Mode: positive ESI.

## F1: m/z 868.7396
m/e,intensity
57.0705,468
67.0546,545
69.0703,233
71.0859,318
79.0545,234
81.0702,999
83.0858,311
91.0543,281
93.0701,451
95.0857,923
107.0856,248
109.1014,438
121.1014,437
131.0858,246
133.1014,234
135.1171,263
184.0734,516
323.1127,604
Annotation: Small ions: 135.1171 C10H15+, 133.1014 C10H13+, 131.0858 C10H11+, 121.1014 C9H13+, 109.1014 C8H13+, 107.0856 C8H11+, 95.0857 C7H11+, 93.0701 C7H9+, 91.0543 C7H7+, 83.0858 C6H11+, 81.0702 C6H9+, 79.0545 C6H7+, 71.0859 C5H11+, 69.0703 C5H9+, 67.0546 C5H7+, 57.0705 C4H9+. Possible markers: 91.0543 (benzyl or tropylium). Elutes at 410 s.

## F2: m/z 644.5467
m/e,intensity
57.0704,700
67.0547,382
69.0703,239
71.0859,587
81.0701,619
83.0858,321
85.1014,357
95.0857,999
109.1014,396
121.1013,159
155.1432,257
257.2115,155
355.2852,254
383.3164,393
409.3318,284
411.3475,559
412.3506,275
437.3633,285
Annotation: Ion formula probably C37H74NO7+. Elutes at 410 s.
Annotated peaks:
m/z 57.0704 C4H9+
m/z 67.0547 C5H7+
m/z 69.0703 C5H9+
m/z 71.0859 C5H11+
m/z 81.0701 C6H9+
m/z 83.0858 C6H11+
m/z 85.1014 C6H13+
m/z 95.0857 C7H11+
m/z 109.1014 C8H13+
m/z 121.1013 C9H13+
m/z 155.1432 C10H19O+
m/z 257.2115 C15H29O3+
m/z 355.2852 C21H39O4+
m/z 383.3164 C23H43O4+
m/z 411.3475 C25H47O4+

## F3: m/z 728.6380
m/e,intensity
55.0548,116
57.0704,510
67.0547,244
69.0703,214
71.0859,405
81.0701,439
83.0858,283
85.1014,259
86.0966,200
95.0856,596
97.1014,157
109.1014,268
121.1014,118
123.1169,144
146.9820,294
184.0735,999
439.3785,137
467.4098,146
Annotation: Small ions: 123.1169 C9H15+, 121.1014 C9H13+, 109.1014 C8H13+, 97.1014 C7H13+, 95.0856 C7H11+, 86.0966 C5H12N+, 85.1014 C6H13+, 83.0858 C6H11+, 81.0701 C6H9+, 71.0859 C5H11+, 69.0703 C5H9+, 67.0547 C5H7+, 57.0704 C4H9+, 55.0548 C4H7+. Elutes at 408 s.

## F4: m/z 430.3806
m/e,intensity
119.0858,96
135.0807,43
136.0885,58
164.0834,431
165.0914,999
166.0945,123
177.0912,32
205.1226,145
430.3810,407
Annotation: Small ions: 119.0858 C9H11+. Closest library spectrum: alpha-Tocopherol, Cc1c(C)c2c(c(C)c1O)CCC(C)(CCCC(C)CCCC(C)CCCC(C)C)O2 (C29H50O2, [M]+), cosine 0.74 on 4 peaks; too weak to name it. Elutes at 420 s.

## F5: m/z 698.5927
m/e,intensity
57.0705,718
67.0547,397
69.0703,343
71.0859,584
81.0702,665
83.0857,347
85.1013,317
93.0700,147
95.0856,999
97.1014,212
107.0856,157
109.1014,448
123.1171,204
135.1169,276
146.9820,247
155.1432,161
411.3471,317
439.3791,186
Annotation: Ion formula probably C41H80NO7+. Elutes at 413 s.
Annotated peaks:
m/z 57.0705 C4H9+
m/z 67.0547 C5H7+
m/z 69.0703 C5H9+
m/z 71.0859 C5H11+
m/z 81.0702 C6H9+
m/z 83.0857 C6H11+
m/z 85.1013 C6H13+
m/z 93.0700 C7H9+
m/z 95.0856 C7H11+
m/z 97.1014 C7H13+
m/z 107.0856 C8H11+
m/z 109.1014 C8H13+
m/z 123.1171 C9H15+
m/z 135.1169 C10H15+
m/z 155.1432 C10H19O+
m/z 411.3471 C25H47O4+
m/z 439.3791 C27H51O4+

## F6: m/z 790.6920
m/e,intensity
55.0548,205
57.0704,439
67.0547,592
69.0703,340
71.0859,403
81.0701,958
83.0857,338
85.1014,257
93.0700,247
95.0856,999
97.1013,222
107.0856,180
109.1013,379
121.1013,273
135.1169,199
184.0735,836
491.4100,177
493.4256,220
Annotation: Small ions: 135.1169 C10H15+, 121.1013 C9H13+, 109.1013 C8H13+, 107.0856 C8H11+, 97.1013 C7H13+, 95.0856 C7H11+, 93.0700 C7H9+, 85.1014 C6H13+, 83.0857 C6H11+, 81.0701 C6H9+, 71.0859 C5H11+, 69.0703 C5H9+, 67.0547 C5H7+, 57.0704 C4H9+, 55.0548 C4H7+. Elutes at 414 s.

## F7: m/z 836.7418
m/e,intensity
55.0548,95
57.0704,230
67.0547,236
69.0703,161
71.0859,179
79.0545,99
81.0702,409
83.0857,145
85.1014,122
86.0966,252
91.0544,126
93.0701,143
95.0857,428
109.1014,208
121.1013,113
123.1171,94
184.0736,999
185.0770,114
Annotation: Small ions: 123.1171 C9H15+, 121.1013 C9H13+, 109.1014 C8H13+, 95.0857 C7H11+, 93.0701 C7H9+, 91.0544 C7H7+, 86.0966 C5H12N+, 85.1014 C6H13+, 83.0857 C6H11+, 81.0702 C6H9+, 79.0545 C6H7+, 71.0859 C5H11+, 69.0703 C5H9+, 67.0547 C5H7+, 57.0704 C4H9+, 55.0548 C4H7+. Elutes at 411 s.

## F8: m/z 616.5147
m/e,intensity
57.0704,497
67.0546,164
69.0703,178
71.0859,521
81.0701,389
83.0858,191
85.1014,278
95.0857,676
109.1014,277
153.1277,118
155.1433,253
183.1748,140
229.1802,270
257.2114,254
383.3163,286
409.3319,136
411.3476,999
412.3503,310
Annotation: Ion formula probably C35H70NO7+. Elutes at 415 s.
Annotated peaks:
m/z 57.0704 C4H9+
m/z 67.0546 C5H7+
m/z 69.0703 C5H9+
m/z 71.0859 C5H11+
m/z 81.0701 C6H9+
m/z 83.0858 C6H11+
m/z 85.1014 C6H13+
m/z 95.0857 C7H11+
m/z 109.1014 C8H13+
m/z 153.1277 C10H17O+
m/z 155.1433 C10H19O+
m/z 183.1748 C12H23O+
m/z 229.1802 C13H25O3+
m/z 257.2114 C15H29O3+
m/z 383.3163 C23H43O4+
m/z 411.3476 C25H47O4+

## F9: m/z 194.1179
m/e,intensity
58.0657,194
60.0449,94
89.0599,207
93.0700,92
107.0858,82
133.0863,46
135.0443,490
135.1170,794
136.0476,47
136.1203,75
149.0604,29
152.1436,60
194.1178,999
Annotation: Ion formula probably C11H16NO2+. Elutes at 410 s.
Annotated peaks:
m/z 58.0657 C3H8N+ (loss of C8H8O2)
m/z 60.0449 C2H6NO+ (loss of C9H10O)
m/z 93.0700 C7H9+ (loss of C4H7NO2)
m/z 107.0858 C8H11+ (loss of C3H5NO2)
m/z 135.0443 C8H7O2+ (loss of C3H9N)
m/z 135.1170 C10H15+ (loss of CHNO2)
m/z 194.1178 precursor
Structure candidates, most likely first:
(3-carboxyphenyl)methyl-trimethylazanium, C[N+](C)(C)Cc1cccc(C(=O)O)c1 as [M]+, p=30%
(4-carboxyphenyl)methyl-trimethylazanium, C[N+](C)(C)Cc1ccc(C(=O)O)cc1 as [M]+, p=17%
1,3-Benzodioxolylbutanamine, CCC(N)Cc1ccc2c(c1)OCO2 as [M+H]+, p=7%
none of these, p=46%

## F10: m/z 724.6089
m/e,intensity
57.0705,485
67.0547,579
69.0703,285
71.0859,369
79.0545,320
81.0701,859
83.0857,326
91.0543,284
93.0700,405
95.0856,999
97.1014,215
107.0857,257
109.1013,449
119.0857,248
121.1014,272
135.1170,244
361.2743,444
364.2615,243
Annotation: Ion formula probably C43H82NO7+. Elutes at 417 s.
Annotated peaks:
m/z 57.0705 C4H9+
m/z 67.0547 C5H7+
m/z 69.0703 C5H9+
m/z 71.0859 C5H11+
m/z 79.0545 C6H7+
m/z 81.0701 C6H9+
m/z 83.0857 C6H11+
m/z 91.0543 C7H7+
m/z 93.0700 C7H9+
m/z 95.0856 C7H11+
m/z 97.1014 C7H13+
m/z 107.0857 C8H11+
m/z 109.1013 C8H13+
m/z 119.0857 C9H11+
m/z 121.1014 C9H13+
m/z 135.1170 C10H15+
m/z 361.2743 C23H37O3+
m/z 364.2615 C22H36O4+•

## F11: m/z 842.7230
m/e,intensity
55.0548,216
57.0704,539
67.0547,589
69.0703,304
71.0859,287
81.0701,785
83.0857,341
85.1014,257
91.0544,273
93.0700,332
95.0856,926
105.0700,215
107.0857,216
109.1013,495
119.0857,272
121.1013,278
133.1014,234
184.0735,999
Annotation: Small ions: 133.1014 C10H13+, 121.1013 C9H13+, 119.0857 C9H11+, 109.1013 C8H13+, 107.0857 C8H11+, 105.0700 C8H9+, 95.0856 C7H11+, 93.0700 C7H9+, 91.0544 C7H7+, 85.1014 C6H13+, 83.0857 C6H11+, 81.0701 C6H9+, 71.0859 C5H11+, 69.0703 C5H9+, 67.0547 C5H7+, 57.0704 C4H9+, 55.0548 C4H7+. Possible markers: 91.0544 (benzyl or tropylium). Elutes at 413 s.

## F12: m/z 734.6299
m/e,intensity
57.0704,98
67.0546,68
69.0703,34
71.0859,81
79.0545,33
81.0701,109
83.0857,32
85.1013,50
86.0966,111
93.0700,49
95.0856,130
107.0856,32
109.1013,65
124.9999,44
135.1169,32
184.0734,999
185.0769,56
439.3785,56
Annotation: Small ions: 109.1013 C8H13+, 95.0856 C7H11+, 86.0966 C5H12N+, 81.0701 C6H9+, 71.0859 C5H11+, 67.0546 C5H7+, 57.0704 C4H9+. Elutes at 417 s.

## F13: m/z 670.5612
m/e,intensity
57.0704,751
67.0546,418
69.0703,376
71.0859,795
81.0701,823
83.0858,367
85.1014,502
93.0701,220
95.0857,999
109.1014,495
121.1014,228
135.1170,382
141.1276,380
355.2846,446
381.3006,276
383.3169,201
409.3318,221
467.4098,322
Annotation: Ion formula probably C39H76NO7+. Elutes at 417 s.
Annotated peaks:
m/z 57.0704 C4H9+
m/z 67.0546 C5H7+
m/z 69.0703 C5H9+
m/z 71.0859 C5H11+
m/z 81.0701 C6H9+
m/z 83.0858 C6H11+
m/z 85.1014 C6H13+
m/z 93.0701 C7H9+
m/z 95.0857 C7H11+
m/z 109.1014 C8H13+
m/z 121.1014 C9H13+
m/z 135.1170 C10H15+
m/z 141.1276 C9H17O+
m/z 355.2846 C21H39O4+
m/z 381.3006 C23H41O4+
m/z 383.3169 C23H43O4+
m/z 409.3318 C25H45O4+
m/z 467.4098 C29H55O4+

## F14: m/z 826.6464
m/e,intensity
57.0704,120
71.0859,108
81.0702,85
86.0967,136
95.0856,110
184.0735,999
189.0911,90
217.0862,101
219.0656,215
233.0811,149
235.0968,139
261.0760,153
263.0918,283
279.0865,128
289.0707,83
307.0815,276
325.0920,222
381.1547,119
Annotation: Small ions: 95.0856 C7H11+, 86.0967 C5H12N+, 81.0702 C6H9+, 71.0859 C5H11+, 57.0704 C4H9+. Elutes at 419 s.

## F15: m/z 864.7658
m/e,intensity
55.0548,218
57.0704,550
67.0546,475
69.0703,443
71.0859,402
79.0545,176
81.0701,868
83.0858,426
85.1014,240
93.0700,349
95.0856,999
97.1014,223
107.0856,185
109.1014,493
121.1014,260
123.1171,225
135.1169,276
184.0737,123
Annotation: Ion formula probably C53H102NO7+. Elutes at 418 s.
Annotated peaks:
m/z 55.0548 C4H7+
m/z 57.0704 C4H9+
m/z 67.0546 C5H7+
m/z 69.0703 C5H9+
m/z 71.0859 C5H11+
m/z 79.0545 C6H7+
m/z 81.0701 C6H9+
m/z 83.0858 C6H11+
m/z 85.1014 C6H13+
m/z 93.0700 C7H9+
m/z 95.0856 C7H11+
m/z 97.1014 C7H13+
m/z 107.0856 C8H11+
m/z 109.1014 C8H13+
m/z 121.1014 C9H13+
m/z 123.1171 C9H15+
m/z 135.1169 C10H15+
m/z 184.0737 C9H12O4+•

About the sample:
Instrument: Q Exactive
This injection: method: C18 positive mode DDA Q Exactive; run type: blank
Project: Maternal Infant Mouse Antibiotics
MassIVE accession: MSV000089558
